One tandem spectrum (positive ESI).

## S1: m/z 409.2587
59.050 (4, C3H7O+), 69.070 (7, C5H9+), 71.049 (5, C4H7O+), 71.086 (4, C5H11+), 81.070 (7, C6H9+), 83.049 (5, C5H7O+), 83.086 (4, C6H11+), 85.065 (5, C5H9O+), 89.060 (8), 93.070 (6, C7H9+), 95.049 (4, C6H7O+), 95.085 (9, C7H11+), 97.065 (4, C6H9O+), 97.101 (6, C7H13+), 99.044 (10, C5H7O2+), 99.080 (4, C6H11O+), 107.085 (9, C8H11+), 109.065 (6, C7H9O+), 109.101 (7, C8H13+), 111.080 (5, C7H11O+), 111.117 (5, C8H15+), 119.085 (5, C9H11+), 121.101 (5), 123.080 (7), 125.096 (8), 127.075 (4, C7H11O2+), 127.112 (6, C8H15O+), 133.101 (5, C10H13+), 135.081 (5, C9H11O+), 147.117 (5, C11H15+), 151.112 (4, C10H15O+), 153.091 (4, C9H13O2+), 155.107 (4, C9H15O2+), 195.122 (7, C8H19O5+), 267.159 (4), 409.258 (100, precursor)
Interpretation: Likely formula C21H38O6 ([M+Na]+, ion C21H38NaO6+). Another ion of the same compound would help confirm this. RT 3.4 min.

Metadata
Organism or sample type: Homo sapiens
Mass spectrometer: Q Exactive
Extract: ethanol-water (9:1)
Material: arm skin swab
Method: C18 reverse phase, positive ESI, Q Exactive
Time: day 6
